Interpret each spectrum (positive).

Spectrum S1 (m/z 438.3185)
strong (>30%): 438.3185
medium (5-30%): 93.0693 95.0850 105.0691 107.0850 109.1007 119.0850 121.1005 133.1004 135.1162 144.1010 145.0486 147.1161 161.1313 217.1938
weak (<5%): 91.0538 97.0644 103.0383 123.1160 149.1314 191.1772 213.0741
Ion formula probably C25H44NO5+. Retention time: 627 s.
Annotated peaks: 91.0538 = C7H7+ | 93.0693 = C7H9+ | 95.0850 = C7H11+ | 97.0644 = C6H9O+ | 103.0383 = C4H7O3+ | 105.0691 = C8H9+ | 107.0850 = C8H11+ | 109.1007 = C8H13+ | 119.0850 = C9H11+ | 121.1005 = C9H13+ | 123.1160 = C9H15+ | 133.1004 = C10H13+ | 135.1162 = C10H15+ | 144.1010 = C7H14NO2+ | 145.0486 = C6H9O4+ | 147.1161 = C11H15+ | 149.1314 = C11H17+ | 161.1313 = C12H17+ | 213.0741 = C10H13O5+ | 217.1938 = C16H25+ | 438.3185 = C25H44NO5+ precursor

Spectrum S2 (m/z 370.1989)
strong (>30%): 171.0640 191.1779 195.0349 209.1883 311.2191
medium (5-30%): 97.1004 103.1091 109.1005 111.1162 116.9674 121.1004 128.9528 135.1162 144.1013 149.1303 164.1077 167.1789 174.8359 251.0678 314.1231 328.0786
Fragments with one fitting formula: 167.1789 C12H23+, 144.1013 C7H14NO2+, 135.1162 C10H15+, 121.1004 C9H13+, 111.1162 C8H15+, 109.1005 C8H13+, 97.1004 C7H13+. Retention time: 585 s.

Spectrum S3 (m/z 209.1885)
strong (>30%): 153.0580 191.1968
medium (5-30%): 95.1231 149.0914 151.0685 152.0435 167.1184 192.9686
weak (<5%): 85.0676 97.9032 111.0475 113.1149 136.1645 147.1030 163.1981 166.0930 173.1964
The ion is C14H25O+. This scan alone may not settle the call. Much of the strong signal is not assigned to this ion. Retention time: 566 s.

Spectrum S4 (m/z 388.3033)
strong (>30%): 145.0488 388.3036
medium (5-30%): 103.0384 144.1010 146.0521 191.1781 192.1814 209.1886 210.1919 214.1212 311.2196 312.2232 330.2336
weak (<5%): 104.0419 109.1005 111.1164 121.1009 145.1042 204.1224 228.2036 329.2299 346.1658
A weak lead: CAR 14:0;O, C21H41NO5, [M+H]+. Retention time: 557 s.
Annotated peaks: 103.0384 = C4H7O3+ | 121.1009 = C9H13+ | 144.1010 = C7H14NO2+ | 145.0488 = C6H9O4+ | 191.1781 = C14H23+ | 209.1886 = C14H25O+ | 311.2196 = C18H31O4+ (loss of C3H11NO) | 329.2299 = C18H33O5+ (loss of C3H9N) | 388.3036 = C21H42NO5+ precursor

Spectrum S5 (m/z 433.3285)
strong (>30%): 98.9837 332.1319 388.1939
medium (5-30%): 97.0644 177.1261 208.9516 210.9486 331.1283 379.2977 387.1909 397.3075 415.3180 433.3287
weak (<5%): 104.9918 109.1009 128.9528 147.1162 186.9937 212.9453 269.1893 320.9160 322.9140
Ion formula probably C27H45O4+. This spectrum alone may not be enough to confirm it. Much of the strong signal is not assigned to this ion. Retention time: 520 s.

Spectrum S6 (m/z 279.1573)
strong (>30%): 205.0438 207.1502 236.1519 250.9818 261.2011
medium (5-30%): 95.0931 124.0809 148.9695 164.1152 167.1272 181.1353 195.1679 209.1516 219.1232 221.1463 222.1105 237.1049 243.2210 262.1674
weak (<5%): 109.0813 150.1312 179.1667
Ion formula probably C16H23O4+. This scan alone may not settle the call. Much of the strong signal is not assigned to this ion. Retention time: 562 s.

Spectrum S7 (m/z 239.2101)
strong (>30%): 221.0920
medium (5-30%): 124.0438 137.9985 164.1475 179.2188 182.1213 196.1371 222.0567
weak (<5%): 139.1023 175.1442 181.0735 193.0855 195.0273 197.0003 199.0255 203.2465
The ion is C14H27N2O+. This scan alone may not settle the call. Much of the strong signal is not assigned to this ion. Retention time: 550 s.

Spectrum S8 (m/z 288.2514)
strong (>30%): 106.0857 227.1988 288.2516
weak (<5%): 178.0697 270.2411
Likely Lauryl diethanolamide, CCCCCCCCCCCC(=O)N(CCO)CCO or a close isomer (C16H33NO3, [M+H]+). Class: Fatty Acyls. Retention time: 559 s.
Annotated peaks: 106.0857 = C4H12NO2+ | 227.1988 = C14H27O2+ (loss of C2H7NO) | 270.2411 = C16H32NO2+ (loss of H2O) | 288.2516 = C16H34NO3+ precursor
Possible structures for C16H33NO3 [M+H]+ (probability): Lauryl diethanolamide, CCCCCCCCCCCC(=O)N(CCO)CCO 0.43 | none of these 0.57

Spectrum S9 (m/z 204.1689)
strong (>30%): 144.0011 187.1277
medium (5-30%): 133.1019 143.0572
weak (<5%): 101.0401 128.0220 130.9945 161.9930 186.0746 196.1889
The ion is C9H22N3O2+. This scan alone may not settle the call. Much of the strong signal is not assigned to this ion. Retention time: 513 s.

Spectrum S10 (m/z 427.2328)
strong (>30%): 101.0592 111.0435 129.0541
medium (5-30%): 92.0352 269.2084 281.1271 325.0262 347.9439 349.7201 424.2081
Fragments with one fitting formula: 129.0541 C6H9O3+, 111.0435 C6H7O2+, 101.0592 C5H9O2+. Retention time: 593 s.

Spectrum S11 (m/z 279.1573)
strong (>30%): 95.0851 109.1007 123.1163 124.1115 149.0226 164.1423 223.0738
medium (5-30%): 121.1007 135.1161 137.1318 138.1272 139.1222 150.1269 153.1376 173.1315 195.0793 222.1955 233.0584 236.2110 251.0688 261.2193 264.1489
Fragments with one fitting formula: 173.1315 C13H17+, 153.1376 C9H17N2+, 150.1269 C10H16N+, 139.1222 C8H15N2+, 138.1272 C9H16N+, 137.1318 C10H17+, 135.1161 C10H15+, 124.1115 C8H14N+, 123.1163 C9H15+, 121.1007 C9H13+, 109.1007 C8H13+, 95.0851 C7H11+. Retention time: 624 s.

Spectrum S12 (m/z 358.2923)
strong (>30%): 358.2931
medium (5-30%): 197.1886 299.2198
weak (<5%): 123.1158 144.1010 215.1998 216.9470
The ion is C20H40NO4+. This scan alone may not settle the call. Retention time: 618 s.
Annotated peaks: 144.1010 = C7H14NO2+ | 197.1886 = C13H25O+ | 215.1998 = C13H27O2+ | 299.2198 = C17H31O4+ (loss of C3H9N) | 358.2931 = C20H40NO4+ precursor

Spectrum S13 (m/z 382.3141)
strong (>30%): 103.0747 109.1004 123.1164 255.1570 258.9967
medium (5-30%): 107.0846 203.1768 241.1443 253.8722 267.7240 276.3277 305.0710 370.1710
Fragments with one fitting formula: 123.1164 C9H15+, 109.1004 C8H13+, 107.0846 C8H11+, 103.0747 C5H11O2+. Retention time: 528 s.

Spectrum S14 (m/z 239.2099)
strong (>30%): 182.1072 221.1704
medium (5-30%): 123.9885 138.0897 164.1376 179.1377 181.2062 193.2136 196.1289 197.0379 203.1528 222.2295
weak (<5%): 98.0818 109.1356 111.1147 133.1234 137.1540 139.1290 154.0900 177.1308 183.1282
The ion is C14H27N2O+. This scan alone may not settle the call. Much of the strong signal is not assigned to this ion. Retention time: 618 s.

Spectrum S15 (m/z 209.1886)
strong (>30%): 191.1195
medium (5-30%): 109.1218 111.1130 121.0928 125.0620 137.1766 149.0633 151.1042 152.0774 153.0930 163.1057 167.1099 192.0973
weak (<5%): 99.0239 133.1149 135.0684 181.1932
The ion is C14H25O+. This scan alone may not settle the call. Much of the strong signal is not assigned to this ion. Retention time: 635 s.

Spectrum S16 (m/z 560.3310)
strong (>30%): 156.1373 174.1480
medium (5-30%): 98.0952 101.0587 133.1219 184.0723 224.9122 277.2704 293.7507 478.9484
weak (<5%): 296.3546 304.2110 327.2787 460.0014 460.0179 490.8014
Tentative formulas, best first: C28H51NO8P+, score 0.41; C35H46NO5+, score 0.10. Fragments with one fitting formula: 174.1480 C9H20NO2+, 156.1373 C9H18NO+, 133.1219 C7H17O2+, 98.0952 C6H12N+. Retention time: 536 s.

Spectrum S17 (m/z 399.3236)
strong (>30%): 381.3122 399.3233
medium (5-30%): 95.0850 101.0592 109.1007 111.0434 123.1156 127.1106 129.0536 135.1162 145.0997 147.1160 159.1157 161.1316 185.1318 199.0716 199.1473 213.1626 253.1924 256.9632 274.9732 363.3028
Tentative formulas, best first: C27H43O2+, score 0.86. Assuming C27H43O2+: peaks explained: 381.3122 C27H41O+, 363.3028 C27H39+, 213.1626 C16H21+, 199.1473 C15H19+, 185.1318 C14H17+, 161.1316 C12H17+, 159.1157 C12H15+, 147.1160 C11H15+, 145.0997 C11H13+, 135.1162 C10H15+, 127.1106 C8H15O+, 123.1156 C9H15+, 111.0434 C6H7O2+, 109.1007 C8H13+, 101.0592 C5H9O2+, 95.0850 C7H11+. Mass differences fit 2 H2O to 363.3028. Retention time: 552 s.

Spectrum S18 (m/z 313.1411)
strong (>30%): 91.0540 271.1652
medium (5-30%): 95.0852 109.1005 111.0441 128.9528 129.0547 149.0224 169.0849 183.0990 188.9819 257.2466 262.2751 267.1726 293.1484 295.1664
Ion formula probably C19H21O4+. This spectrum alone may not be enough to confirm it. Retention time: 566 s.

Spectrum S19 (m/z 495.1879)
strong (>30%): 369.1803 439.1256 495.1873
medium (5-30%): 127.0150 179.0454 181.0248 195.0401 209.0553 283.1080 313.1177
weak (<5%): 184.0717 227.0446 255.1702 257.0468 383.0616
Tentative formulas, best first: C25H32N2NaO5S+, score 0.09. Mass differences fit C4H8 to 439.1256. Retention time: 577 s.

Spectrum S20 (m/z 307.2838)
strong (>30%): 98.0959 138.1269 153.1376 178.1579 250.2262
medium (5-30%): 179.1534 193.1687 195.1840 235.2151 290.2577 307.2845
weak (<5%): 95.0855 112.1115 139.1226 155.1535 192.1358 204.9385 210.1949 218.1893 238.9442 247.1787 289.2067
Tentatively CCC1CC(=NN=C2CC(C)(C)NC(C)(C)C2)CC(C)(C)N1 or a related isomer (C18H34N4, [M+H]+). Retention time: 628 s.
Annotated peaks: 98.0959 = C6H12N+ | 138.1269 = C9H16N+ | 139.1226 = C8H15N2+ | 153.1376 = C9H17N2+ | 178.1579 = C12H20N+ | 179.1534 = C11H19N2+ | 193.1687 = C12H21N2+ | 195.1840 = C12H23N2+ | 218.1893 = C15H24N+ (loss of C3H11N3) | 235.2151 = C15H27N2+ (loss of C3H8N2) | 250.2262 = C15H28N3+ (loss of C3H7N) | 290.2577 = C18H32N3+ (loss of NH3) | 307.2845 = C18H35N4+ precursor
Possible structures for C18H34N4 [M+H]+ (probability): CC1(C)CC(=NN=C2CC(C)(C)NC(C)(C)C2)CC(C)(C)N1 0.22 | CCC1CC(=NN=C2CC(C)(C)NC(C)(C)C2)CC(C)(C)N1 0.09 | none of these 0.69

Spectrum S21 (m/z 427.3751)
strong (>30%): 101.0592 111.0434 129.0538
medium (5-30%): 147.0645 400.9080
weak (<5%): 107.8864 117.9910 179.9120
Likely formula C26H50O4 ([M+H]+, ion C26H51O4+). Class: Fatty Acyls. Retention time: 511 s.
Annotated peaks: 101.0592 = C5H9O2+ | 111.0434 = C6H7O2+ | 129.0538 = C6H9O3+ | 147.0645 = C6H11O4+
Possible structures for C26H50O4 [M+H]+ (probability): bis(8-methylnonyl) hexanedioate, CC(C)CCCCCCCOC(=O)CCCCC(=O)OCCCCCCCC(C)C 0.21 | didecyl hexanedioate, CCCCCCCCCCOC(=O)CCCCC(=O)OCCCCCCCCCC 0.08 | bis(5-methyl-2-propan-2-ylhexyl) hexanedioate, CC(C)CCC(COC(=O)CCCCC(=O)OCC(CCC(C)C)C(C)C)C(C)C 0.03 | none of these 0.68

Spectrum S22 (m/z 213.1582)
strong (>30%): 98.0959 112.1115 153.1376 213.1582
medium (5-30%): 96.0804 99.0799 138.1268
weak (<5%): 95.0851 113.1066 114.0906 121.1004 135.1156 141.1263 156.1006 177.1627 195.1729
Likely formula C11H20N2O2 ([M+H]+, ion C11H21N2O2+). Retention time: 567 s.
Annotated peaks: 95.0851 = C7H11+ | 96.0804 = C6H10N+ | 98.0959 = C6H12N+ | 99.0799 = C6H11O+ | 112.1115 = C7H14N+ | 113.1066 = C6H13N2+ | 138.1268 = C9H16N+ (loss of C2H5NO2) | 153.1376 = C9H17N2+ (loss of C2H4O2) | 213.1582 = C11H21N2O2+ precursor

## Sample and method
Source: Mus musculus
This injection: method: LC-MS/MS lipidomics, HSS T3 column, Velos Orbitrap, positive mode; material: lung; strain: C57BL/6J
Data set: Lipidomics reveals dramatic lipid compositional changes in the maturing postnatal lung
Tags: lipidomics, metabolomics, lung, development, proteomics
